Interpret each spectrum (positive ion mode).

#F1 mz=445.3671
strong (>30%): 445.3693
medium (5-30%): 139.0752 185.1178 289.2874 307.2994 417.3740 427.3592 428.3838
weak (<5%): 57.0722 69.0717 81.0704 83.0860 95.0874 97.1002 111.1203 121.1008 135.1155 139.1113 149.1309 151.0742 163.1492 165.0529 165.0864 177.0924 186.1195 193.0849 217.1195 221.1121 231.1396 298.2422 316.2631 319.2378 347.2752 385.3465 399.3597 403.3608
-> Losses from the precursor: CH2O2 to 399.3597. Small ions: 121.1008 C9H13+, 97.1002 C7H13+, 83.0860 C6H11+, 81.0704 C6H9+. It comes off at 5.5 min.

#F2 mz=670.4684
strong (>30%): 385.2957 [C22H41O5+] 519.3690 [C31H51O6+] 653.4418 [C40H61O7+] 670.4694 [C40H64NO7+ (precursor)]
medium (5-30%): 119.0844 [C9H11+] 239.2363 [C16H31O+] 501.3587 [C31H49O5+]
weak (<5%): 367.2875
-> Best ion formula, uncertain: C40H64NO7+. It comes off at 5.2 min.

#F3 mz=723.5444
strong (>30%): 664.4697 [C36H68NNaO6P+] 723.5427 [C39H77N2NaO6P+ (precursor)]
medium (5-30%): 540.4765
weak (<5%): 721.2357
-> A weak lead: SM 34:2;O2, C39H77N2O6P, [M+Na]+. It comes off at 5.3 min.

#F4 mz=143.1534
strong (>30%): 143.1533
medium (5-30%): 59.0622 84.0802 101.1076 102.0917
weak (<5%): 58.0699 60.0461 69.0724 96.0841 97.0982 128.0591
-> Ion C8H19N2+, likely [M+H]+ of C8H18N2; structure open. It comes off at 5.2 min.

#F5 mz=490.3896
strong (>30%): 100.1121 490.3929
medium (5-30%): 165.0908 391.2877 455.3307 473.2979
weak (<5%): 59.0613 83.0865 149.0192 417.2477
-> Small ions: 100.1121 C6H14N+, 83.0865 C6H11+. Candidate ion formulas, none certain: C30H52NO4+, score 0.37. It comes off at 5.3 min.

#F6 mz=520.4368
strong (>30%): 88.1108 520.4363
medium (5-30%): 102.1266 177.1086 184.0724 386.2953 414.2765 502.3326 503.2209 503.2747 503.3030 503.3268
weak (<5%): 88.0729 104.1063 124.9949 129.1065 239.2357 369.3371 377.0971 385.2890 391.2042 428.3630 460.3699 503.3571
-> Small ions: 102.1266 C6H16N+, 88.1108 C5H14N+. It comes off at 5.2 min.

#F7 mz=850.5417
strong (>30%): 850.5408 [C48H78NNaO8P+ (precursor)]
medium (5-30%): 667.4694 791.4619 [C45H69NaO8P+]
weak (<5%): 184.0707 645.4960 832.5830
-> Ion C48H78NNaO8P+, likely [M+Na]+ of C48H78NO8P; structure open. Likely class: Glycerophospholipids. It comes off at 5.4 min.

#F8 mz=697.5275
strong (>30%): 697.5259 [C37H75N2NaO6P+ (precursor)]
medium (5-30%): 514.4600 638.1619 638.4528 [C34H66NNaO6P+]
weak (<5%): 521.1516 582.5515 594.1731 637.1567 656.1662 695.2908
-> Likely the lipid SM 32:1;O2 (C37H75N2O6P, [M+Na]+). It comes off at 5.2 min.

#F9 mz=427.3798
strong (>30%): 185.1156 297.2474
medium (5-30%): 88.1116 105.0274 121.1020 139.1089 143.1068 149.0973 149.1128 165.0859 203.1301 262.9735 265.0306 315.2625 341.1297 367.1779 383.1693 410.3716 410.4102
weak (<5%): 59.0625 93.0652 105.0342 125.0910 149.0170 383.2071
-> Ion C26H51O4+, likely [M+H]+ of C26H50O4; structure open. It comes off at 5.4 min.

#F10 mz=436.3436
strong (>30%): 149.0220 [C8H5O3+] 391.2846 [C24H39O4+] 436.3414 [C26H46NO4+ (precursor)]
medium (5-30%): 167.0334 [C8H7O4+] 377.1289 419.3132 [C26H43O4+]
weak (<5%): 71.0901 88.1109 113.0571 113.1316 127.1457 157.0808 160.9890 217.0530 261.0439 261.1451 261.1546 275.1620 279.1636 376.2838 395.1027 419.1524 419.3503 419.3633
-> [M+NH4]+ of C26H42O4; probably Diisononyl phthalate, CC(C)CCCCCCOC(=O)c1ccccc1C(=O)OCCCCCCC(C)C or a near isomer. Likely class: Benzene and substituted derivatives. This scan alone may not settle the call. It comes off at 5.2 min.
Possible structures for C26H42O4 [M+NH4]+ (probability): Diisononyl phthalate, CC(C)CCCCCCOC(=O)c1ccccc1C(=O)OCCCCCCC(C)C, p=0.71; Bis(3,5,5-trimethylhexyl) phthalate, CC(CCOC(=O)c1ccccc1C(=O)OCCC(C)CC(C)(C)C)CC(C)(C)C, p=0.06; Dinonyl phthalate, CCCCCCCCCOC(=O)c1ccccc1C(=O)OCCCCCCCCC, p=0.03; none of these, p=0.20

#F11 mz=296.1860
strong (>30%): 149.0226 [C8H5O3+]
medium (5-30%): 205.0854 279.1600 [C16H23O4+]
weak (<5%): 121.0274
-> [M+NH4]+ of C16H22O4; probably Dibutyl phthalate, CCCCOC(=O)c1ccccc1C(=O)OCCCC or a near isomer. Likely class: Benzene and substituted derivatives. It comes off at 5.3 min.
Possible structures for C16H22O4 [M+NH4]+ (probability): Dibutyl phthalate, CCCCOC(=O)c1ccccc1C(=O)OCCCC, p=0.45; Diisobutyl phthalate, CC(C)COC(=O)c1ccccc1C(=O)OCC(C)C, p=0.03; none of these, p=0.52

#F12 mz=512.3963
strong (>30%): 407.3505 [C26H47O3+] 435.3485 [C27H47O4+] 512.3953 [C29H54NO6+ (precursor)]
medium (5-30%): 125.0586 [C7H9O2+] 335.3253 373.3491 375.3290 389.3353 391.3525 391.3703 399.3239 [C27H43O2+] 417.3452 421.3719 449.3701 495.3761
weak (<5%): 88.1125 141.0537 [C7H9O3+] 149.0617 167.0707 177.0861 193.1116 247.1680 323.3159 357.3271 363.3626 [C25H47O+] 375.3181 379.3641 381.3368 [C24H45O3+] 381.3620 391.3226 409.3198 449.3477 477.3464 477.4768 495.2186 495.4457
-> Ion formula C29H54NO6+; adduct and structure open. This scan alone may not settle the call. It comes off at 5.1 min.

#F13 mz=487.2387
strong (>30%): 417.1576 [C19H31O6P2+] 487.2379 [C24H41O6P2+ (precursor)]
medium (5-30%): 147.0197 [C5H8O3P+] 361.0962 [C15H23O6P2+]
weak (<5%): 97.0758 165.0301 229.0010 305.0332 445.3630
-> Ion C24H41O6P2+, likely [M+H]+ of C24H40O6P2; structure open. It comes off at 5.2 min.
Possible structures for C24H40O6P2 [M+H]+ (probability): CC(C)(C)COP1OCC2(CO1)COP(Oc1ccc(C(C)(C)C)cc1C(C)(C)C)OC2 (in silico), p=0.20; none of these, p=0.80

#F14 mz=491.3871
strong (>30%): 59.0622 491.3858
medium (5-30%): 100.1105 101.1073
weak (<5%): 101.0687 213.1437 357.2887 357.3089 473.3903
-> Small ions: 101.1073 C5H13N2+, 100.1105 C6H14N+. It comes off at 5.1 min.

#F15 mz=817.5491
strong (>30%): 688.3956 [C40H54N3O7+] 817.5517 [C48H73N4O7+ (precursor)]
medium (5-30%): 219.1735 [C15H23O+] 576.2695 [C32H38N3O7+] 632.3320 [C36H46N3O7+] 744.4604 [C44H62N3O7+] 800.5228 [C48H70N3O7+]
weak (<5%): 163.1098 179.1046 364.1894 470.2283 526.2944 697.5302
-> Best ion formula, uncertain: C48H73N4O7+. This scan alone may not settle the call. It comes off at 5.1 min.

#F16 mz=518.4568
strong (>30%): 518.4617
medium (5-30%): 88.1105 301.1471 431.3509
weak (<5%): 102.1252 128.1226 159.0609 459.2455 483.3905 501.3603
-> Small ions: 88.1105 C5H14N+. Candidate ion formulas, none certain: C33H60NO3+, score 0.34. It comes off at 5.5 min.

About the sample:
Species: Mus musculus
Treatment: control diet
Strain: C57BL/6
Time: 16 weeks of age
Material: plasma
Dataset: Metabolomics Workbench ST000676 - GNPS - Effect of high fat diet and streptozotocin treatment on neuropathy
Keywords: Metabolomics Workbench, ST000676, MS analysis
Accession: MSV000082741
